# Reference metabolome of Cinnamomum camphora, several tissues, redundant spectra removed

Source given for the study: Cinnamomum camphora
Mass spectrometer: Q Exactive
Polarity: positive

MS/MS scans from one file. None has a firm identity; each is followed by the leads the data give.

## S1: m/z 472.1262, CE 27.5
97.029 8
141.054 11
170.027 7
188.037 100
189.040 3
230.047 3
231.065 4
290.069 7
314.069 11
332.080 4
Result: Low-mass fragments fit 141.054 C7H9O3+, 97.029 C5H5O2+. No confident formula. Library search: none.

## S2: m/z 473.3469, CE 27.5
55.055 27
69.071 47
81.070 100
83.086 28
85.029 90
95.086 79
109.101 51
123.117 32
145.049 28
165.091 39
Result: Formula candidates: C26H49O7+, score 0.71. The first would be C26H48O7 as [M+H]+. Under C26H49O7+: assigned ions: 165.091 C10H13O2+, 145.049 C6H9O4+, 123.117 C9H15+, 109.101 C8H13+, 95.086 C7H11+, 85.029 C4H5O2+, 83.086 C6H11+, 81.070 C6H9+, 69.071 C5H9+, 55.055 C4H7+. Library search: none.

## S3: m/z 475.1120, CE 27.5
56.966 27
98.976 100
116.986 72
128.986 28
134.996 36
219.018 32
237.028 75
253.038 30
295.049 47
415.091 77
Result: Likely calcium adduct ion: CaC18H27O12+. (p = 0.82)

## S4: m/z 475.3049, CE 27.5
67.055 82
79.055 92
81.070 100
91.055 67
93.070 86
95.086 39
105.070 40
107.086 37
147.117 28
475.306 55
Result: Best ion formula, uncertain: C28H43O6+. (p = 0.59).
Peak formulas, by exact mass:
  475.306: precursor
  147.117: C11H15+
  107.086: C8H11+
  105.070: C8H9+
  95.086: C7H11+
  93.070: C7H9+
  91.055: C7H7+
  81.070: C6H9+
  79.055: C6H7+
  67.055: C5H7+

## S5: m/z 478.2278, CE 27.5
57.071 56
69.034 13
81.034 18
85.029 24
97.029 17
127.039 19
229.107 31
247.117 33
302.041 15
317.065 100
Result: Ion C21H36NO11+, likely [M+NH4]+ of C21H32O11; structure open. (p = 0.99).
Peak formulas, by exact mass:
  247.117: C11H19O6+
  229.107: C11H17O5+
  127.039: C6H7O3+
  97.029: C5H5O2+
  85.029: C4H5O2+
  81.034: C5H5O+
  69.034: C4H5O+
  57.071: C4H9+

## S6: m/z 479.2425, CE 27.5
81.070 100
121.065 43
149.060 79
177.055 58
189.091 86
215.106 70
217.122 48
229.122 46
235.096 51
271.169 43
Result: Best ion formula, uncertain: C29H35O6+. (p = 0.83).
Peak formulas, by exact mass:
  271.169: C18H23O2+
  235.096: C13H15O4+
  229.122: C15H17O2+
  217.122: C14H17O2+
  215.106: C14H15O2+
  189.091: C12H13O2+
  177.055: C10H9O3+
  149.060: C9H9O2+
  121.065: C8H9O+
  81.070: C6H9+

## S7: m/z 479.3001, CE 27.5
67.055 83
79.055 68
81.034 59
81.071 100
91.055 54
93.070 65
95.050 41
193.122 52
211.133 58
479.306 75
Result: Low-mass fragments fit 95.050 C6H7O+, 93.070 C7H9+, 91.055 C7H7+, 81.034 C5H5O+. No confident formula. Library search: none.

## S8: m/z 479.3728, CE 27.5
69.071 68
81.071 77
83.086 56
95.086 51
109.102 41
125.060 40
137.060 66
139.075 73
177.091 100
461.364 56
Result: Ion C29H51O5+, likely [M+H]+ of C29H50O5; structure open. Class: Prenol lipids. (p = 0.81).
Peak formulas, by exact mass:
  461.364: C29H49O4+
  177.091: C11H13O2+
  139.075: C8H11O2+
  137.060: C8H9O2+
  125.060: C7H9O2+
  109.102: C8H13+
  95.086: C7H11+
  83.086: C6H11+
  81.071: C6H9+
  69.071: C5H9+

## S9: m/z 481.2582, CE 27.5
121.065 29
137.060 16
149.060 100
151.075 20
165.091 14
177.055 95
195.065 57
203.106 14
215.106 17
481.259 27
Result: Best ion formula, uncertain: C29H37O6+. (p = 0.82).
Peak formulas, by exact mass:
  481.259: precursor
  203.106: C13H15O2+
  195.065: C10H11O4+
  177.055: C10H9O3+
  165.091: C10H13O2+
  151.075: C9H11O2+
  149.060: C9H9O2+
  137.060: C8H9O2+
  121.065: C8H9O+

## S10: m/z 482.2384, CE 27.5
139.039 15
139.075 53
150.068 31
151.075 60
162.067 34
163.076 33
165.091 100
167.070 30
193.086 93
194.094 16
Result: Low-mass fragments fit 139.039 C7H7O3+. No confident formula. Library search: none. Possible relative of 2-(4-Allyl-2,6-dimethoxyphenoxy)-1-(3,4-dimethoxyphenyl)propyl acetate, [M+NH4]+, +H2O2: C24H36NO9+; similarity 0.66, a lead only.

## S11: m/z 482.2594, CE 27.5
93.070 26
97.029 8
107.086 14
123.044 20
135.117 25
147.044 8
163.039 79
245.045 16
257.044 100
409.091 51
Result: Low-mass fragments fit 135.117 C10H15+, 123.044 C7H7O2+, 107.086 C8H11+, 97.029 C5H5O2+, 93.070 C7H9+. No confident formula. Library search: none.

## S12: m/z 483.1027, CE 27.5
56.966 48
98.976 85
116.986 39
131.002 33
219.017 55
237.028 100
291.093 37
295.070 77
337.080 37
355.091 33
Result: No confident formula. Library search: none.

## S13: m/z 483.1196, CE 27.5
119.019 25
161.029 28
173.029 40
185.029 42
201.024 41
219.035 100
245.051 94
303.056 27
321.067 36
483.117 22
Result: Losses from the precursor: C6H10O5 to 321.067, C6H12O6 to 303.056. No confident formula. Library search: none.

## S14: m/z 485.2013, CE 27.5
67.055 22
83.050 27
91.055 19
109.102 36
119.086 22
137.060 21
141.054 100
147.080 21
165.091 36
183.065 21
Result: Best ion formula, uncertain: C23H33O11+. (p = 0.87).
Peak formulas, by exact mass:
  183.065: C9H11O4+
  165.091: C10H13O2+
  147.080: C10H11O+
  141.054: C7H9O3+
  137.060: C8H9O2+
  119.086: C9H11+
  109.102: C8H13+
  91.055: C7H7+
  83.050: C5H7O+
  67.055: C5H7+

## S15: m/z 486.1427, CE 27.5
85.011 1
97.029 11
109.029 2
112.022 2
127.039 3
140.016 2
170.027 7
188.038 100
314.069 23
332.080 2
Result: Formula candidates: C21H28NO10S+, score 0.89. Under C21H28NO10S+: fragments: 314.069 C13H16NO6S+, 188.038 C7H10NO3S+, 170.027 C7H8NO2S+, 97.029 C5H5O2+. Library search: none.

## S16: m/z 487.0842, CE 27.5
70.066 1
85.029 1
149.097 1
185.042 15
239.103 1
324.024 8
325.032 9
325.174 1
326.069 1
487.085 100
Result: Tentatively Hyperoside, O=c1c(OC2OC(CO)C(O)C(O)C2O)c(-c2ccc(O)c(O)c2)oc2cc(O)cc(O)c12 or a related isomer (C21H20O12, [M+Na]+). Class: Flavonoids. (p = 0.63).
Peak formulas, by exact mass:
  487.085: precursor
  325.032: C15H10NaO7+
  324.024: C15H9NaO7+•
  185.042: C6H10NaO5+
  149.097: C10H13O+
  85.029: C4H5O2+
Structure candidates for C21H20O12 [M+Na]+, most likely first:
  Hyperoside, O=c1c(OC2OC(CO)C(O)C(O)C2O)c(-c2ccc(O)c(O)c2)oc2cc(O)cc(O)c12: 0.63
  Isoquercitroside, O=c1c(OC2OC(C(O)CO)C(O)C2O)c(-c2ccc(O)c(O)c2)oc2cc(O)cc(O)c12: 0.08
  other: 0.29

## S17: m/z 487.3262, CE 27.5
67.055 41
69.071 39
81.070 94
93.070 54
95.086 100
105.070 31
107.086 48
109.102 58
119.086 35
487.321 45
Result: Best ion formula, uncertain: C26H47O8+. (p = 0.63).
Peak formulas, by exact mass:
  487.321: precursor
  119.086: C9H11+
  109.102: C8H13+
  107.086: C8H11+
  105.070: C8H9+
  95.086: C7H11+
  93.070: C7H9+
  81.070: C6H9+
  69.071: C5H9+
  67.055: C5H7+

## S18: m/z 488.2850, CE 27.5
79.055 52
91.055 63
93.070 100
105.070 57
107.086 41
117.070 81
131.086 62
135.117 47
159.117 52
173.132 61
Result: Best ion formula, uncertain: C24H42NO9+. (p = 0.63).
Peak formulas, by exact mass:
  173.132: C13H17+
  159.117: C12H15+
  135.117: C10H15+
  131.086: C10H11+
  117.070: C9H9+
  107.086: C8H11+
  105.070: C8H9+
  93.070: C7H9+
  91.055: C7H7+
  79.055: C6H7+

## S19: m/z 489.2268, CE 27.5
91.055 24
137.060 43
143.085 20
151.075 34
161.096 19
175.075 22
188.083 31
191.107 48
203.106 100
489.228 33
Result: Ion C30H33O6+, likely [M+H]+ of C30H32O6; structure open. (p = 0.80).
Peak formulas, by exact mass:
  489.228: precursor
  203.106: C13H15O2+
  191.107: C12H15O2+
  188.083: C12H12O2+•
  175.075: C11H11O2+
  161.096: C11H13O+
  151.075: C9H11O2+
  143.085: C11H11+
  137.060: C8H9O2+
  91.055: C7H7+

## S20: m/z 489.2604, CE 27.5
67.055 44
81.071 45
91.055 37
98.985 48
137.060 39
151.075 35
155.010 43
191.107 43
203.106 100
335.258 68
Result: Best ion formula, uncertain: C24H42O8P+. (p = 0.52).
Peak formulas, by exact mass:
  335.258: C21H35O3+
  203.106: C13H15O2+
  191.107: C12H15O2+
  155.010: C3H8O5P+
  151.075: C9H11O2+
  137.060: C8H9O2+
  98.985: H4O4P+
  91.055: C7H7+
  81.071: C6H9+
  67.055: C5H7+

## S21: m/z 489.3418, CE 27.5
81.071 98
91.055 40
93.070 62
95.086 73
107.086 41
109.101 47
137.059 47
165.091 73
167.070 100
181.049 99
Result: Best ion formula, uncertain: C26H49O8+. (p = 0.63).
Peak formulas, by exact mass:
  181.049: C9H9O4+
  167.070: C9H11O3+
  165.091: C10H13O2+
  137.059: C8H9O2+
  109.101: C8H13+
  107.086: C8H11+
  95.086: C7H11+
  93.070: C7H9+
  91.055: C7H7+
  81.071: C6H9+

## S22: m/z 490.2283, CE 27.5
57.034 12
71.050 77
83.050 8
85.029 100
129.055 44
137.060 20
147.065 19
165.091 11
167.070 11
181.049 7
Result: Tentatively Eugenol rutinoside, C=CCc1ccc(OC2OC(COC3OC(C)C(O)C(O)C3O)C(O)C(O)C2O)c(OC)c1 or a related isomer (C22H32O11, [M+NH4]+). (p = 0.52).
Peak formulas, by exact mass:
  181.049: C9H9O4+
  167.070: C9H11O3+
  165.091: C10H13O2+
  147.065: C6H11O4+
  137.060: C8H9O2+
  129.055: C6H9O3+
  85.029: C4H5O2+
  83.050: C5H7O+
  71.050: C4H7O+
  57.034: C3H5O+
Structure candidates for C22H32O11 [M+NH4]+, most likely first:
  Eugenol rutinoside, C=CCc1ccc(OC2OC(COC3OC(C)C(O)C(O)C3O)C(O)C(O)C2O)c(OC)c1: 0.35
  other: 0.65

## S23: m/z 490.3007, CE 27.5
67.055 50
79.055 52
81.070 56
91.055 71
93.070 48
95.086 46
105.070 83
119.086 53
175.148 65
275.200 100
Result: Best ion formula, uncertain: C24H44NO9+. (p = 0.59).
Peak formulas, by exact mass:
  175.148: C13H19+
  119.086: C9H11+
  105.070: C8H9+
  95.086: C7H11+
  93.070: C7H9+
  91.055: C7H7+
  81.070: C6H9+
  79.055: C6H7+
  67.055: C5H7+

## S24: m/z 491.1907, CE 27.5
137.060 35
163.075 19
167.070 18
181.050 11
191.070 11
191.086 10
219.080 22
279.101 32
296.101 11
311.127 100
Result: Ion C25H31O10+, likely [M+H]+ of C25H30O10; structure open. (p = 0.72).
Peak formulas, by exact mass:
  311.127: C19H19O4+
  279.101: C18H15O3+
  219.080: C16H11O+
  191.086: C15H11+
  191.070: C11H11O3+
  181.050: C9H9O4+
  167.070: C9H11O3+
  163.075: C10H11O2+
  137.060: C8H9O2+

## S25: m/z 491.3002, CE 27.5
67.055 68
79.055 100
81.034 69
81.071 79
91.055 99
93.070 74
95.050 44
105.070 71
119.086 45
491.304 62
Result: Low-mass fragments fit 119.086 C9H11+, 105.070 C8H9+, 95.050 C6H7O+, 93.070 C7H9+, 91.055 C7H7+. No confident formula. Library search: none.

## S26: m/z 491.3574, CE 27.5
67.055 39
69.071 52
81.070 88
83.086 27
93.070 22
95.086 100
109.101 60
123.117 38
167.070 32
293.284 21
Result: Formula candidates: C26H51O8+, score 0.66. The first would be C26H50O8 as [M+H]+. Under C26H51O8+: fragments: 293.284 C20H37O+, 167.070 C9H11O3+, 123.117 C9H15+, 109.101 C8H13+, 95.086 C7H11+, 93.070 C7H9+, 83.086 C6H11+, 81.070 C6H9+, 69.071 C5H9+, 67.055 C5H7+. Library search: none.

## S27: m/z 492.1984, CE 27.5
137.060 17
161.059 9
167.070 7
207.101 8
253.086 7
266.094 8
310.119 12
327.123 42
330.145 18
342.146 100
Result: Losses from the precursor: C6H10O5 to 330.145. Formula candidates: C21H35NO10P+, score 0.28; C26H31NNaO7+, score 0.14. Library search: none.

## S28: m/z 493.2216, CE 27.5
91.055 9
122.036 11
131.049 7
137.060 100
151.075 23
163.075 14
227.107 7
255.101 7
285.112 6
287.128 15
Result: Best ion formula, uncertain: C29H33O7+. (p = 0.81).
Peak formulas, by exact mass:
  287.128: C17H19O4+
  285.112: C17H17O4+
  255.101: C16H15O3+
  227.107: C15H15O2+
  163.075: C10H11O2+
  151.075: C9H11O2+
  137.060: C8H9O2+
  131.049: C9H7O+
  122.036: C7H6O2+•
  91.055: C7H7+

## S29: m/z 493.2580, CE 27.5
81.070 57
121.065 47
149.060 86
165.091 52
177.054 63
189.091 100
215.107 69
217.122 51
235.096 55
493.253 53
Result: Low-mass fragments fit 121.065 C8H9O+, 81.070 C6H9+. No confident formula. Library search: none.

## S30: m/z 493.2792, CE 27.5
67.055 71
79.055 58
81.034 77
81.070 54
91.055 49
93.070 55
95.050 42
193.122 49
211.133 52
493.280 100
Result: Best ion formula, uncertain: C27H41O8+. (p = 0.81).
Peak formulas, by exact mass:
  493.280: precursor
  211.133: C12H19O3+
  193.122: C12H17O2+
  95.050: C6H7O+
  93.070: C7H9+
  91.055: C7H7+
  81.070: C6H9+
  81.034: C5H5O+
  79.055: C6H7+
  67.055: C5H7+
